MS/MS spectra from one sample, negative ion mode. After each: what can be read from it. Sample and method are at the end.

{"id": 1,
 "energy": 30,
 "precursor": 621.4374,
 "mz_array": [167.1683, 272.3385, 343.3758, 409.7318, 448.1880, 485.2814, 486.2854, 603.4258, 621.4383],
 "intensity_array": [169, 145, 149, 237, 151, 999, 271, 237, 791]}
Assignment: Precursor loses H2O to 603.4258. Tentative composition C36H61O8-. Some main peaks are unassigned, so the spectrum may be mixed. RT 180 s.

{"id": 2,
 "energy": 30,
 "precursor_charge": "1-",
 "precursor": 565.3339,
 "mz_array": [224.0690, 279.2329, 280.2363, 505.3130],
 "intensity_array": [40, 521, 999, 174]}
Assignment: Precursor loses C2H4O2 to 505.3130. Composition C27H51NO9P-; not identified further. The selected precursor is its M+1 isotope peak. RT 181 s.

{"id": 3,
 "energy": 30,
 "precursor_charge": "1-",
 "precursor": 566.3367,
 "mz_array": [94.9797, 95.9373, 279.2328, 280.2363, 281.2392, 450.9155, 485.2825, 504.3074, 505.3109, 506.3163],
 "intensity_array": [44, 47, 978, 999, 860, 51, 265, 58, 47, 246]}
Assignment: Precursor loses C2H4O2 to 506.3163. Composition C27H51NO9P-; not identified further. Likely class: Glycerophospholipids. The selected precursor is its M+2 isotope peak. (p = 0.98). RT 181 s.

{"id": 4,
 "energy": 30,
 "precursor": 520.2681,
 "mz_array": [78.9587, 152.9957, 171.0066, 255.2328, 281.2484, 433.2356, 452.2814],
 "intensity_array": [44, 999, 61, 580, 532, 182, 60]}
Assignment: Tentatively the lipid LPS 18:2 (C24H44NO9P, [M-H]-). (p = 0.65). RT 181 s.

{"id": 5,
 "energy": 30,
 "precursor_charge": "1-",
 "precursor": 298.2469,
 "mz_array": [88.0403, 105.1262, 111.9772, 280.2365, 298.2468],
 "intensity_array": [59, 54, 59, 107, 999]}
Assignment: Precursor loses H2O to 280.2365. Composition C18H33O3-; not identified further. The selected precursor is its M+1 isotope peak. RT 181 s.

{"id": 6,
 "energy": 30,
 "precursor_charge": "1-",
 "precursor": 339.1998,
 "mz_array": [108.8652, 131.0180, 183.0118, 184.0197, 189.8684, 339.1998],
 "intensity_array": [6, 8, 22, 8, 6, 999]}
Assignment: Ion C19H31O3S-, likely [M-H]- of C19H32O3S; structure open. A better scan would help confirm this. (p = 0.84). RT 183 s.
Possible structures for C19H32O3S [M-H]- (probability): 4-tridecylbenzenesulfonic acid, CCCCCCCCCCCCCc1ccc(S(=O)(=O)O)cc1, p=39% | 4-tridecan-3-ylbenzenesulfonic acid, CCCCCCCCCCC(CC)c1ccc(S(=O)(=O)O)cc1, p=4% | 4-(5-methyldodecan-3-yl)benzenesulfonic acid, CCCCCCCC(C)CC(CC)c1ccc(S(=O)(=O)O)cc1, p=3% | other, p=54%

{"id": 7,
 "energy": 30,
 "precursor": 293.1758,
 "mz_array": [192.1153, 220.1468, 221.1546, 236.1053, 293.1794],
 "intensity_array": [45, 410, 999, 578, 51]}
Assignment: Ranked ion formulas (unconfirmed): C17H25O4- (score 0.84, explains 90%). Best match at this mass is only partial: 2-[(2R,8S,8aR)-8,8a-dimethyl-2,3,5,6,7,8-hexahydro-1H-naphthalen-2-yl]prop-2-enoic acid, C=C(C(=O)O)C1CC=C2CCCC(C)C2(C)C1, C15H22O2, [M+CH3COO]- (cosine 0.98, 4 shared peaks). RT 183 s.

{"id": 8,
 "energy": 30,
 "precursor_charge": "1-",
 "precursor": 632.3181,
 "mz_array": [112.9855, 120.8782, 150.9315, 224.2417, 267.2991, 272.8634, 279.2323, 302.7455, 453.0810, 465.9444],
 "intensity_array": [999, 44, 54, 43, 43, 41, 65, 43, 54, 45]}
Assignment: Tentative composition C28H52NNaO11P-. Another ion of the same compound would help confirm this. (p = 0.83). RT 183 s.

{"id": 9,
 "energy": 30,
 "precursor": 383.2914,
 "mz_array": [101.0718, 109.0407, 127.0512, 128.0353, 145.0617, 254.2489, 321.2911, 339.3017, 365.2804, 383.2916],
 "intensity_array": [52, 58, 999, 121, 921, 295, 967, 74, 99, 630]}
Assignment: Precursor loses C5H7NO3 to 254.2489. Likely Gln-C16:0, CCCCCCCCCCCCCCCC(=O)NC(CCC(N)=O)C(=O)O or a close isomer (C21H40N2O4, [M-H]-). Likely class: Carboxylic acids and derivatives. (p = 0.86). RT 183 s.
Possible structures for C21H40N2O4 [M-H]- (probability): Gln-C16:0, CCCCCCCCCCCCCCCC(=O)NC(CCC(N)=O)C(=O)O, p=86% | other, p=14%

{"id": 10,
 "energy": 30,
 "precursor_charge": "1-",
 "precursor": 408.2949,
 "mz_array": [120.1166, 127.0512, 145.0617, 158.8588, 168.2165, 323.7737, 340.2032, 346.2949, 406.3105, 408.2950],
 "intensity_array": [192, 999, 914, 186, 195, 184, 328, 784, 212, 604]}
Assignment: Composition C23H39N2O4-; not identified further. The selected precursor is its M+1 isotope peak. RT 184 s.

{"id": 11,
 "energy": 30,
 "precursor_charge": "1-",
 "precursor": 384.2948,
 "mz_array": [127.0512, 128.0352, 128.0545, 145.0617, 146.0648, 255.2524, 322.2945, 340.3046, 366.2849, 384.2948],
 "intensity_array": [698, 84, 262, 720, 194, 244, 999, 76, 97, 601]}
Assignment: Precursor loses C5H7NO3 to 255.2524. Composition C21H39N2O4-; not identified further. The selected precursor is its M+1 isotope peak. RT 185 s.

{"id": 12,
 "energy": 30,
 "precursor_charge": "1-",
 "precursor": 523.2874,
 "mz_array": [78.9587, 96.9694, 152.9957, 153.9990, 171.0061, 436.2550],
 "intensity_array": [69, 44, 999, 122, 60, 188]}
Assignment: Composition C24H45NO9P-; not identified further. Likely class: Glycerophospholipids. The selected precursor is its M+1 isotope peak. (p = 0.98). RT 185 s.

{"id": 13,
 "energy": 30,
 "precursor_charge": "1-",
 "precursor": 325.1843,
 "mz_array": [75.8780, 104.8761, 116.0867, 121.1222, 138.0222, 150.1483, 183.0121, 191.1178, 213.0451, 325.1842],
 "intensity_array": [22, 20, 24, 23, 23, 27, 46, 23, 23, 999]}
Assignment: Tentative composition C18H29O3S-. A better scan would help confirm this. RT 185 s.

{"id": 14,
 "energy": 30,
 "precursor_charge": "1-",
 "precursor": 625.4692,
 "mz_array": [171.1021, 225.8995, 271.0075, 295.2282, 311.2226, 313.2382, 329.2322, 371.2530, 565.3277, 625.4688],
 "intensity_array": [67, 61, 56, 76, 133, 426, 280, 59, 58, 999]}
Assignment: Tentative composition C36H65O8-. (p = 0.78). RT 185 s.

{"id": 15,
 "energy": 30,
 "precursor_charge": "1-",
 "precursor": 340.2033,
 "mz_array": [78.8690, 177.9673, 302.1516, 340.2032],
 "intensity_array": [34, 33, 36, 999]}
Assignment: Tentative composition C19H31O3S-. The selected precursor is its M+1 isotope peak. RT 185 s.

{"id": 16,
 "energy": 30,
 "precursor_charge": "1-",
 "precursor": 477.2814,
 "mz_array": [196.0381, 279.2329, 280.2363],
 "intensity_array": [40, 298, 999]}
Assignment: Composition C23H43NO7P-; not identified further. The selected precursor is its M+1 isotope peak. RT 186 s.

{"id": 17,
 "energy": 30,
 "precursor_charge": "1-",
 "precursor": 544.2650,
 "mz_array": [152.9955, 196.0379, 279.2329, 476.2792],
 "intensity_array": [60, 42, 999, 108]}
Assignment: Tentatively the lipid LPE 18:2 (C23H44NO7P, [M-H+HCOONa]-). Another ion of the same compound would help confirm this. (p = 0.64). RT 186 s.

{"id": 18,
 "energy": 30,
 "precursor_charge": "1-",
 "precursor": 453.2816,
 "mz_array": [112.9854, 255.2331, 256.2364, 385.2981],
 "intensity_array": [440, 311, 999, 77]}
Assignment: Composition C21H43NO7P-; not identified further. The selected precursor is its M+1 isotope peak. RT 187 s.

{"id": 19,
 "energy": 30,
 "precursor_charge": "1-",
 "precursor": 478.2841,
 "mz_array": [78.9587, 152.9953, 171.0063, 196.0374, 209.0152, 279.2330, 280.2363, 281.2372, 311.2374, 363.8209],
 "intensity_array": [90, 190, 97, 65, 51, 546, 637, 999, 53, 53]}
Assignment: Tentatively the lipid LPE 18:2 (C23H44NO7P, [M-H]-). The selected precursor is its M+2 isotope peak. (p = 0.66). RT 187 s.

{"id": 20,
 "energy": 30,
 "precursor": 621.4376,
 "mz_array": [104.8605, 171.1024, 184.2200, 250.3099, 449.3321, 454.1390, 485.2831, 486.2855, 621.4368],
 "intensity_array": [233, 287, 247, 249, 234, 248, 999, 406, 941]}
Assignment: Tentative composition C36H61O8-. Some main peaks are unassigned, so the spectrum may be mixed. RT 187 s.

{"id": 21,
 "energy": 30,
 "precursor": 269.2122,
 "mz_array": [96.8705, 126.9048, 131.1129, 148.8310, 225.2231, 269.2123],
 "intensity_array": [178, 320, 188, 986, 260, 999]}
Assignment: Likely inorganic or metal-containing ion. (p = 0.80). RT 187 s.

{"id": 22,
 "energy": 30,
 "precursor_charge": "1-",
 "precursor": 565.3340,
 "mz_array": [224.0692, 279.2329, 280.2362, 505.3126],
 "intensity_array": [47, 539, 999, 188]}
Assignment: Precursor loses C2H4O2 to 505.3126. Composition C27H51NO9P-; not identified further. The selected precursor is its M+1 isotope peak. RT 188 s.

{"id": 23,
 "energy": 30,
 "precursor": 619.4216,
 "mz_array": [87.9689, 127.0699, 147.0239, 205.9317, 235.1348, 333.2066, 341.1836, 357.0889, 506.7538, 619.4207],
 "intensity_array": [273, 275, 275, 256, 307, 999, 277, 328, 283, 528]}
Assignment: Fragments: 333.2066 C20H29O4-, 235.1348 C14H19O3-. Tentative composition C36H59O8-. RT 188 s.

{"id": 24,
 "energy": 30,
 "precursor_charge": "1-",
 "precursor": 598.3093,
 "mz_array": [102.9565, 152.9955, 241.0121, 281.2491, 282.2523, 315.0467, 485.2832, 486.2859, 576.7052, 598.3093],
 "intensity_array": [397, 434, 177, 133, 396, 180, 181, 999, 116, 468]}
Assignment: Lipid LPI 18:1 (C27H51O12P, [M-H]-); chains and positions are not fixed. The selected precursor is its M+1 isotope peak. (p = 0.93) The spectrum may be mixed. RT 189 s.

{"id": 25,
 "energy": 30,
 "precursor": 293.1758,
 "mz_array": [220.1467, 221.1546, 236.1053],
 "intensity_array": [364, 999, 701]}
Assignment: Ranked ion formulas (unconfirmed): C17H25O4- (score 0.88, explains 78%). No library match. RT 190 s.

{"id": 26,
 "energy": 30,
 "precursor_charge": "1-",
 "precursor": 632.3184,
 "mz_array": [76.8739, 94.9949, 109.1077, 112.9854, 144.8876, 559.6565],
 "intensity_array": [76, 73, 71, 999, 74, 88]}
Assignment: Tentative composition C28H52NNaO11P-. Another ion of the same compound would help confirm this. (p = 0.90). RT 190 s.

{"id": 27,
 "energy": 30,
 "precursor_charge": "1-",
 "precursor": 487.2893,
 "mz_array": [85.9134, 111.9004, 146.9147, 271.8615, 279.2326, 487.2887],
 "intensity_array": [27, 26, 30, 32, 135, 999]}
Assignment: Tentative composition C25H43O9-. A better scan would help confirm this. (p = 0.73). RT 190 s.

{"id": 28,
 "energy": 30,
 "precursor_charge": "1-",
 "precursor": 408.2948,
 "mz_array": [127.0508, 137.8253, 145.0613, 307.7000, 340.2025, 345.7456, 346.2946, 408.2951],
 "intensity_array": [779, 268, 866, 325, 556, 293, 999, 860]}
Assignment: Composition C23H39N2O4-; not identified further. The selected precursor is its M+1 isotope peak. RT 190 s.

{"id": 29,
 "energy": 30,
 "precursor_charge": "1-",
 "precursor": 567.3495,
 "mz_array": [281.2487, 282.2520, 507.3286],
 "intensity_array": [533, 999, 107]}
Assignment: Precursor loses C2H4O2 to 507.3286. Composition C27H53NO9P-; not identified further. The selected precursor is its M+1 isotope peak. RT 191 s.

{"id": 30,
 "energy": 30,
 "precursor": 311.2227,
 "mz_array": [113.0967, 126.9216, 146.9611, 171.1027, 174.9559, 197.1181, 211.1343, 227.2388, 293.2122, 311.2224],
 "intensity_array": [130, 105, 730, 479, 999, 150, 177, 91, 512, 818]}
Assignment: Precursor loses H2O to 293.2122. Tentative composition C18H31O4-. Possibly formed in the source. RT 192 s.

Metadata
Sample origin: Helicoverpa armigera
Instrument: Thermo Fusion Tribrid Orbitrap
Treatment: artificial diet (control)
Material: whole larvae
Method: negative mode
Time: late response (48 h)
Medium: artificial diet
Run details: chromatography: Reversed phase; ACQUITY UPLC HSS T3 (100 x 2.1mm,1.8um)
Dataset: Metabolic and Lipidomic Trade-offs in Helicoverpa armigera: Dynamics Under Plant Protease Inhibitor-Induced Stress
